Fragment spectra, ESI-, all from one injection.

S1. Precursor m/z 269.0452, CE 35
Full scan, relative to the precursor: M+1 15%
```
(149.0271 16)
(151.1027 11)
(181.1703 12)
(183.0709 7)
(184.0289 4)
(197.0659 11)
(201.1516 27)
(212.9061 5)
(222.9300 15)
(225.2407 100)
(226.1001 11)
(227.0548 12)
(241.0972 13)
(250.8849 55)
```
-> Ion formula probably C15H9O5-. Some main peaks are unassigned, so the spectrum may be mixed. tR 5.1 min.

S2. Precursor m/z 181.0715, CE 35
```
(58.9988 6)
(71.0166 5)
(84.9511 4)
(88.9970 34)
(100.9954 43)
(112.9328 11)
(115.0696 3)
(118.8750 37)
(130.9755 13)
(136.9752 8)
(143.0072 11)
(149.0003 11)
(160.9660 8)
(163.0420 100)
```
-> Ion formula probably C6H13O6-. A better scan would help confirm this. Some main peaks are unassigned, so the spectrum may be mixed. tR 5.1 min.

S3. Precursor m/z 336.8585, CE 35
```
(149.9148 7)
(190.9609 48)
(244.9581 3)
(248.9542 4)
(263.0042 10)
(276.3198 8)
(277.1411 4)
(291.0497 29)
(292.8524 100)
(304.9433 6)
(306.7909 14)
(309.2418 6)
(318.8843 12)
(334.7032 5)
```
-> Reads as inorganic or metal-containing ion. tR 5.1 min.

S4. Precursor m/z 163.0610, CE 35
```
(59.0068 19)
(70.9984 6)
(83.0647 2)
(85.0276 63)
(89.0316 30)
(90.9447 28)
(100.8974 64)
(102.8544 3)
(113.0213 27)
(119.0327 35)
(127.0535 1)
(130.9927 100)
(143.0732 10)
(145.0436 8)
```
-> Ion formula probably C6H11O5-. Some main peaks are unassigned, so the spectrum may be mixed. tR 5.2 min.

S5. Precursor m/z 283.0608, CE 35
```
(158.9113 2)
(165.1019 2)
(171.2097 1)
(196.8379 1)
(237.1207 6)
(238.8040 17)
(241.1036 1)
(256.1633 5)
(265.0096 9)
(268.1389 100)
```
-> Ion formula probably C16H11O5-. Some main peaks are unassigned, so the spectrum may be mixed. tR 5.2 min.

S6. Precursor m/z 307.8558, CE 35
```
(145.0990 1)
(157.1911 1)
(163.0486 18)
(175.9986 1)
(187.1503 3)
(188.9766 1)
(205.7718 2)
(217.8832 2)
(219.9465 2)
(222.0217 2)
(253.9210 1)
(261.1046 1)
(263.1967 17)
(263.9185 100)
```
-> Ion formula C7H4Br2NO3-; adduct and structure open. A better scan would help confirm this. Some main peaks are unassigned, so the spectrum may be mixed. tR 5.3 min.

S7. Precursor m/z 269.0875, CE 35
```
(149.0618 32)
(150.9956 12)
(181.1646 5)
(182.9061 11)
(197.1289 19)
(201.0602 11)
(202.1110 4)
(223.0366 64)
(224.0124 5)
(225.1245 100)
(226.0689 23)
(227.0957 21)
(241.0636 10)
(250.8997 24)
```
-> Ion formula probably C9H17O9-. Another ion of the same compound would help confirm this. Some main peaks are unassigned, so the spectrum may be mixed. The spectrum may be mixed. tR 5.4 min.

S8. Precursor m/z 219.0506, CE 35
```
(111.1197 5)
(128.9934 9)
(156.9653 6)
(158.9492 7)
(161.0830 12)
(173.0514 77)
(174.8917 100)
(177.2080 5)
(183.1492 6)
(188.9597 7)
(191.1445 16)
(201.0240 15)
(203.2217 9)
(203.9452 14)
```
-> Ion formula probably C8H11O7-. A better scan would help confirm this. Some main peaks are unassigned, so the spectrum may be mixed. tR 5.4 min.

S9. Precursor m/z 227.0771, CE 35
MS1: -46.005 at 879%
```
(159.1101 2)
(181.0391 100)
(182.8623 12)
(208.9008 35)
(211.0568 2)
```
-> Ion formula probably C7H15O8-. Another ion of the same compound would help confirm this. Some main peaks are unassigned, so the spectrum may be mixed. tR 5.4 min.

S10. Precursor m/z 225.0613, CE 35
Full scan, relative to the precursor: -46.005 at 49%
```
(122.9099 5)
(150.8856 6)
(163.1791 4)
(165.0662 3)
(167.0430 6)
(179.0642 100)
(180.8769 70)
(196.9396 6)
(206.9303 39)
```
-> Ion formula C7H13O8-; adduct and structure open. A better scan would help confirm this. Some main peaks are unassigned, so the spectrum may be mixed. tR 5.4 min.

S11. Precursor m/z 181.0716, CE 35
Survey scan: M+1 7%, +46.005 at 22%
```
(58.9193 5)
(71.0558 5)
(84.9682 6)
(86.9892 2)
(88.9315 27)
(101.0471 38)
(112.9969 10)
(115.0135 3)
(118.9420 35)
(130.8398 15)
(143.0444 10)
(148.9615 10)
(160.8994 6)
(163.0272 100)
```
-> Ion formula probably C6H13O6-. Some main peaks are unassigned, so the spectrum may be mixed. tR 5.7 min.

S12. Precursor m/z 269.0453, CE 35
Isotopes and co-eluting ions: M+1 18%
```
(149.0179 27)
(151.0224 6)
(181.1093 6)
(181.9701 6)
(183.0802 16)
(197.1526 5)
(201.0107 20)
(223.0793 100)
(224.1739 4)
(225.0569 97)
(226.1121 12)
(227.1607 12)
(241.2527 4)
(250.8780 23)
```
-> Ion formula probably C15H9O5-. Some main peaks are unassigned, so the spectrum may be mixed. tR 5.7 min.

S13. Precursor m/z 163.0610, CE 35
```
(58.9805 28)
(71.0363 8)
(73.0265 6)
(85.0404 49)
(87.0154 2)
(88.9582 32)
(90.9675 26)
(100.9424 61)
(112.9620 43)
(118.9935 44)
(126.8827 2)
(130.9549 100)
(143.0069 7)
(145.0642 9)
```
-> Ion formula probably C6H11O5-. Some main peaks are unassigned, so the spectrum may be mixed. The spectrum may be mixed. tR 5.8 min.

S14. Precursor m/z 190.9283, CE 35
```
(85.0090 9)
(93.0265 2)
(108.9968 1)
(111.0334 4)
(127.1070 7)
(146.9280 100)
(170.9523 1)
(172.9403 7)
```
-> Reads as inorganic or metal-containing ion. A better scan would help confirm this. The spectrum may be mixed. tR 5.9 min.

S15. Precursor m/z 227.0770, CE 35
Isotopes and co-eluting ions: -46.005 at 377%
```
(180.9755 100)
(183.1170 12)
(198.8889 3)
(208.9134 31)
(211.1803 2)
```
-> Ion formula probably C7H15O8-. Another ion of the same compound would help confirm this. Some main peaks are unassigned, so the spectrum may be mixed. tR 5.9 min.

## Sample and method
Listed for the study as a whole: Petroselinum crispum, blank sample
Instrument: LTQ-FT (Thermo Fisher Scientific)
This injection: organism: Petroselinum crispum; treatment: greenhouse grown, 34S labeled; tissue: shoot; cultivar: Paramount
Data set: LC-MS analysis of parsley
Repository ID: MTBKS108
